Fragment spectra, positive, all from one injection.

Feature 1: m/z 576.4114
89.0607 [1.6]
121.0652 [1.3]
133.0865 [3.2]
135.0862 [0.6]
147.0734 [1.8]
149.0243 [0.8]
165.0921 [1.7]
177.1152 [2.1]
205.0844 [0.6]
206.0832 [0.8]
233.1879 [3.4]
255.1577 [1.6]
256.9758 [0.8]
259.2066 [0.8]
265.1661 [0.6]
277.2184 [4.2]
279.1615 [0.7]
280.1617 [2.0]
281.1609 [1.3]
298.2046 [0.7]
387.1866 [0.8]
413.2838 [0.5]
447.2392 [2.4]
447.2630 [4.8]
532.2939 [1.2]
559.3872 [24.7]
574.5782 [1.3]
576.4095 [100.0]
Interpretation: Neutral losses: NH3 to 559.3872. By mass alone: 133.0865 C6H13O3+, 121.0652 C8H9O+, 89.0607 C4H9O2+. Formula: undetermined. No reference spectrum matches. Eluted at 75 s.

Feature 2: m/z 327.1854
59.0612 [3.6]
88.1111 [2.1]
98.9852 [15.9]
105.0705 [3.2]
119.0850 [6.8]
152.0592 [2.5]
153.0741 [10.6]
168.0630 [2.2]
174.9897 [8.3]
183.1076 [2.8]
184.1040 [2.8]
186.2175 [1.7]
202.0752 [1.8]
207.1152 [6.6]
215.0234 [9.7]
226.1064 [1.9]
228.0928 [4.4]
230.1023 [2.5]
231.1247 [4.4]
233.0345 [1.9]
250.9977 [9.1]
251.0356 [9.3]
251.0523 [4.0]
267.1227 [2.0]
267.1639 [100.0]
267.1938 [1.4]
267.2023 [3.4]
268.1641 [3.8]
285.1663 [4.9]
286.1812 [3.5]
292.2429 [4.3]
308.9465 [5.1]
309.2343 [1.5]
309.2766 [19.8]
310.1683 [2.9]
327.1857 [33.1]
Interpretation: Neutral losses: C2H4O2 to 267.1639. By mass alone: 119.0850 C9H11+. Formula: undetermined. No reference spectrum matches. Eluted at 91 s.

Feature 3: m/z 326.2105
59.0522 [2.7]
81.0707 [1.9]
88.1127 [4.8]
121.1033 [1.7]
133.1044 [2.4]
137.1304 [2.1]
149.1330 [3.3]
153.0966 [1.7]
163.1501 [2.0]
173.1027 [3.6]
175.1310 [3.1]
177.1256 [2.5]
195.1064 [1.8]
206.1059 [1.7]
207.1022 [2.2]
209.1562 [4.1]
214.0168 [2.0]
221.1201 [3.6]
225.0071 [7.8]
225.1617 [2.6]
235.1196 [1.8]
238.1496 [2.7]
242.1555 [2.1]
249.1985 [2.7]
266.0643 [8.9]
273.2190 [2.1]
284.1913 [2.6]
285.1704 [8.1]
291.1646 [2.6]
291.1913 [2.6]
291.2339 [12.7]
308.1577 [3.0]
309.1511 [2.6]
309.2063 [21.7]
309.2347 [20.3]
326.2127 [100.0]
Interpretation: Tentative composition C21H28NO2+. Eluted at 55 s.

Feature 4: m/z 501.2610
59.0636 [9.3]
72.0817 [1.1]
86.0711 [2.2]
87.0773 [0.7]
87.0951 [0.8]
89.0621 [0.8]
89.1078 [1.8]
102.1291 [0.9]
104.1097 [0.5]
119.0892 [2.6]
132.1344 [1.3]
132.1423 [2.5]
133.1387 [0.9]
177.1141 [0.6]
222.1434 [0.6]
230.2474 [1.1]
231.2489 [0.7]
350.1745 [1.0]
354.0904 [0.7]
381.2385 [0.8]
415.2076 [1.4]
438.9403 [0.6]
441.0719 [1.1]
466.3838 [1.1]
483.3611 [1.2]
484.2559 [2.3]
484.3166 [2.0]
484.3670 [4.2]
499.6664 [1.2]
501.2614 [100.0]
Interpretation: By mass alone: 89.1078 C4H13N2+, 72.0817 C4H10N+. Formula: undetermined. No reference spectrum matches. Eluted at 49 s.

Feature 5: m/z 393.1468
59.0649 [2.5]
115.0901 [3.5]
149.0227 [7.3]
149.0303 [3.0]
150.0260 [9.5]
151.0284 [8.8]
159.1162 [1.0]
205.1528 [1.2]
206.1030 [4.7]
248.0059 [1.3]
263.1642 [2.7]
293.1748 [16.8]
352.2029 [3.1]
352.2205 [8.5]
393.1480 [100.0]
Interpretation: Tentative composition C22H26KO4+. This ion alone may not settle the call. Eluted at 100 s.

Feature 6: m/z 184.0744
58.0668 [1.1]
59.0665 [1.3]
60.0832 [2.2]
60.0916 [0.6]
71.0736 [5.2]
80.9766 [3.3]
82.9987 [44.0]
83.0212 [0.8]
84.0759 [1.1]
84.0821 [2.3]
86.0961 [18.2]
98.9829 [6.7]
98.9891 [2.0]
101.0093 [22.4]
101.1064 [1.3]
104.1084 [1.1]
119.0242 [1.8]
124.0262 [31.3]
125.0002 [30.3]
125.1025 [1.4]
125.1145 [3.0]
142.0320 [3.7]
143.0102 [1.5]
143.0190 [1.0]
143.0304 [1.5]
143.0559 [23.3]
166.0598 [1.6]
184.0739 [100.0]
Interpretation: Tentative composition C5H15NO4P+. Eluted at 68 s.

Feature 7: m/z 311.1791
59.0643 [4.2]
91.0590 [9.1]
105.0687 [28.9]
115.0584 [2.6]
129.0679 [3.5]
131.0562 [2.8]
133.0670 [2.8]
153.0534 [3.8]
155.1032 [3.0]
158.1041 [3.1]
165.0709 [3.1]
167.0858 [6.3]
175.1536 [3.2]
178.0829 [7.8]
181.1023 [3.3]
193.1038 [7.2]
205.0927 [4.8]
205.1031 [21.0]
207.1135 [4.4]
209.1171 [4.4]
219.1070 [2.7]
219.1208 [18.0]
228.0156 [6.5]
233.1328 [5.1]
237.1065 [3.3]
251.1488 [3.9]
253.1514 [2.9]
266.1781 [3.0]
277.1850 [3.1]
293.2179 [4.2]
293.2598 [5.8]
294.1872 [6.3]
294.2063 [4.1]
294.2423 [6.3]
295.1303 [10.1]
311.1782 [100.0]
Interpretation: Neutral losses: C6H6 to 233.1328. Candidate ion formulas, none certain: C16H27N2O2S+ (47% of fragment height). Top candidate: [M+H]+ of C16H26N2O2S. Under C16H27N2O2S+: main product ions: 237.1065 C12H17N2OS+, 233.1328 C10H21N2O2S+, 219.1208 C14H19S+, 207.1135 C11H15N2O2+, 205.1031 C13H17S+, 193.1038 C12H17S+, 133.0670 C6H13OS+, 115.0584 C6H11S+, 105.0687 C8H9+. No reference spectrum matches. Eluted at 83 s.

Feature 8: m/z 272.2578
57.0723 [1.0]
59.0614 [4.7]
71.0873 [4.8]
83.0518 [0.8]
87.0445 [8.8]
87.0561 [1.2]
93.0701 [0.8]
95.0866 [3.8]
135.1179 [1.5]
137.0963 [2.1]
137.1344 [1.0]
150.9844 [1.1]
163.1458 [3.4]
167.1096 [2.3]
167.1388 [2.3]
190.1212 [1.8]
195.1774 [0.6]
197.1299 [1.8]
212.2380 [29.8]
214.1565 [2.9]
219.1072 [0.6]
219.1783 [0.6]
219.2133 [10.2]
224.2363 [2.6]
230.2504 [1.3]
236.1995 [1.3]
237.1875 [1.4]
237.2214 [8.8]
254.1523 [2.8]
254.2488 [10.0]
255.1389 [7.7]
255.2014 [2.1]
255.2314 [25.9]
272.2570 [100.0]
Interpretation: Likely formula C16H33NO2 ([M+H]+, ion C16H34NO2+). A better scan would help confirm this. Eluted at 76 s.
Assigned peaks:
87.0445 C4H7O2+
137.0963 C9H13O+
212.2380 C14H30N+ (loss of C2H4O2)
224.2363 C15H30N+ (loss of CH4O2)
237.2214 C16H29O+ (loss of H2O + NH3)
254.2488 C16H32NO+ (loss of H2O)
255.2314 C16H31O2+ (loss of NH3)
272.2570 precursor

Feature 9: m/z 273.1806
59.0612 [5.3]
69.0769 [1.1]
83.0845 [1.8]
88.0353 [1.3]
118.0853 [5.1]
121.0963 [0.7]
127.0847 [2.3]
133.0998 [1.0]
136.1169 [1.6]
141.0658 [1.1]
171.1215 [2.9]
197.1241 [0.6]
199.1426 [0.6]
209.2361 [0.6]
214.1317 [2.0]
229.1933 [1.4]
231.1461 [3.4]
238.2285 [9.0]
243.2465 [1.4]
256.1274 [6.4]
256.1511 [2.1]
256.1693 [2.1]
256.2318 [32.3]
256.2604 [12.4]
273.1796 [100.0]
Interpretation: By mass alone: 118.0853 C5H12NO2+, 83.0845 C6H11+, 59.0612 C2H7N2+. Formula: undetermined. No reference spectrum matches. Eluted at 91 s.

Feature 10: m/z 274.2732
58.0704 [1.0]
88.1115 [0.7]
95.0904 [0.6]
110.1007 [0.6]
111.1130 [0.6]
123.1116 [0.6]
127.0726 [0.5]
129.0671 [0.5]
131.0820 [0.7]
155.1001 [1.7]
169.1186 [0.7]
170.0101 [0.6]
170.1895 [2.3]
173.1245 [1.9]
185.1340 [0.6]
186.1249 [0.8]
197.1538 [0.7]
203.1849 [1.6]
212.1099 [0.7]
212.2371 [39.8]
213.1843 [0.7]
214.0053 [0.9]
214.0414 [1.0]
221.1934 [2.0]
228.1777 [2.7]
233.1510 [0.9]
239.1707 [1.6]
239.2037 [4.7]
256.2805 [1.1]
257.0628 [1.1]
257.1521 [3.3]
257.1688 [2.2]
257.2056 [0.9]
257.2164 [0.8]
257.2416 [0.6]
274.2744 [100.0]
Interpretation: Tentative composition C16H36NO2+. Eluted at 45 s.
Assigned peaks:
170.1895 C11H24N+
212.2371 C14H30N+ (loss of C2H6O2)
274.2744 precursor

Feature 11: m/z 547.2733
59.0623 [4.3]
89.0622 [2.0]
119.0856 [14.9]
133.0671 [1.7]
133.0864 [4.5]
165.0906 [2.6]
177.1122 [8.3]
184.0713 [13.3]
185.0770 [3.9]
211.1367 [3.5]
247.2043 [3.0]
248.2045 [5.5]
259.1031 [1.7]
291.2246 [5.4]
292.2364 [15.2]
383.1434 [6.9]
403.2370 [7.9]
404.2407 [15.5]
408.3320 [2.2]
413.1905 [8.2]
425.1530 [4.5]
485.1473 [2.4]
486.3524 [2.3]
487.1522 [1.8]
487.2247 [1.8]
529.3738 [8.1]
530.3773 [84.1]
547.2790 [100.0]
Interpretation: By mass alone: 133.0864 C6H13O3+, 119.0856 C9H11+. Formula: undetermined. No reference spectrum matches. Eluted at 87 s.

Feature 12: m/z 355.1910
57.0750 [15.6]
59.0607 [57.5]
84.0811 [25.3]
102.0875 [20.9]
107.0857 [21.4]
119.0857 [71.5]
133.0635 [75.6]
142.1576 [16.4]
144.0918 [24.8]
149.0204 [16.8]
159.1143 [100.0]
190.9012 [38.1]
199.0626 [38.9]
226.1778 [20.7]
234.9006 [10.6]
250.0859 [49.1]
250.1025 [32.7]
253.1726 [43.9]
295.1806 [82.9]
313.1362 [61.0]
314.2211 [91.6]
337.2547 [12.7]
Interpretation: By mass alone: 119.0857 C9H11+, 107.0857 C8H11+, 84.0811 C5H10N+, 59.0607 C2H7N2+. Formula: undetermined. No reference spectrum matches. Eluted at 99 s.

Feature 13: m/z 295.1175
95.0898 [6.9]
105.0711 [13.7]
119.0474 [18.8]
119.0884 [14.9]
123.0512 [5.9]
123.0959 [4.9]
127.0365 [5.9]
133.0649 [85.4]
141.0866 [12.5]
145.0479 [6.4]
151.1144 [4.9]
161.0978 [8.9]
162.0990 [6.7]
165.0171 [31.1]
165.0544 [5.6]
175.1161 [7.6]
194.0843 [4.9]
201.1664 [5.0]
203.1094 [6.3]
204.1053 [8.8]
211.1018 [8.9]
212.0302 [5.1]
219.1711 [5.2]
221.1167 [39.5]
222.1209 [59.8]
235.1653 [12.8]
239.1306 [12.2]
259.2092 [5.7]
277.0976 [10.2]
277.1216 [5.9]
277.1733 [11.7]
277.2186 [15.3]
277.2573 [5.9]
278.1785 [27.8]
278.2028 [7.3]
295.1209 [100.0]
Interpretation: Neutral losses: C2H2O3 to 221.1167, C6H10O5 to 133.0649. Formula: undetermined. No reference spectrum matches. Eluted at 45 s.

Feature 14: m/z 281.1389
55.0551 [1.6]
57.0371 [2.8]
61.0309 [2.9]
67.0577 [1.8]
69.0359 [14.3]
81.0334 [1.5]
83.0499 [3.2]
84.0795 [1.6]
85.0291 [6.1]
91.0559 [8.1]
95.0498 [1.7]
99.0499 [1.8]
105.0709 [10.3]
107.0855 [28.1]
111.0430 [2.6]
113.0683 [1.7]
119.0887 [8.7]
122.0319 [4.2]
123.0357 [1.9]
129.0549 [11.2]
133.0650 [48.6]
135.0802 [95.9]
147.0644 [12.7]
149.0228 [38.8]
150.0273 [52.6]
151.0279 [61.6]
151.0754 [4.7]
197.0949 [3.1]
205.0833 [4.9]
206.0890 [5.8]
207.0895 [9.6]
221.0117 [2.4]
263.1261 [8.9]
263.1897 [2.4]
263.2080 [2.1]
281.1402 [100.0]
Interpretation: Likely formula C15H20O5 ([M+H]+, ion C15H21O5+). Eluted at 45 s.
Assigned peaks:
85.0291 C4H5O2+
107.0855 C8H11+
129.0549 C6H9O3+
133.0650 C9H9O+
135.0802 C9H11O+
147.0644 C6H11O4+
149.0228 C8H5O3+
151.0754 C9H11O2+
263.1261 C15H19O4+ (loss of H2O)
281.1402 precursor

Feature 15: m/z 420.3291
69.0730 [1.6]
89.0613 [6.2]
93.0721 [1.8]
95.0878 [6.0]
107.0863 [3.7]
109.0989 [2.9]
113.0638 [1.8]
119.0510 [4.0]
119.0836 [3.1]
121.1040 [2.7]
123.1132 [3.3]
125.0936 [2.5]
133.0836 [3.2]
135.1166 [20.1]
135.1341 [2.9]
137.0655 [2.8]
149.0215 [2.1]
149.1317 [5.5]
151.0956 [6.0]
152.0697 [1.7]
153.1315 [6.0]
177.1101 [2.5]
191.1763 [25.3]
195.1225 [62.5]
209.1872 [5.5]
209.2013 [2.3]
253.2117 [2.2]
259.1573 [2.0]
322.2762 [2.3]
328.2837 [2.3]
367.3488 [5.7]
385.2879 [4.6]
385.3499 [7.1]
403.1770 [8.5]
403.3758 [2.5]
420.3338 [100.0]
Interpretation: By mass alone: 149.1317 C11H17+, 135.1166 C10H15+, 107.0863 C8H11+. Formula: undetermined. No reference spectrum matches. Eluted at 48 s.

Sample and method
Species: Homo sapiens
Study design: Lipidomics of HuH-7_Lok liver cells with stable overexpression of NAFLD-associated genes (TM6SF2 wild type and E167K variant) or antisense knockdown, grown in delipidated serum medium and loaded with oleic acid. The design compares variant and wild-type overexpression with vector controls, and knockdown with scrambled controls.
Method: positive mode QTOF
Material: cells
Time: 24 hours
Medium: delipidated serum DMEM
Dose: 200 uM
Strain: HuH-7_Lok
Treatment: BSA-oleic acid
Genotype: TM6SF2 E167K overexpression
Study: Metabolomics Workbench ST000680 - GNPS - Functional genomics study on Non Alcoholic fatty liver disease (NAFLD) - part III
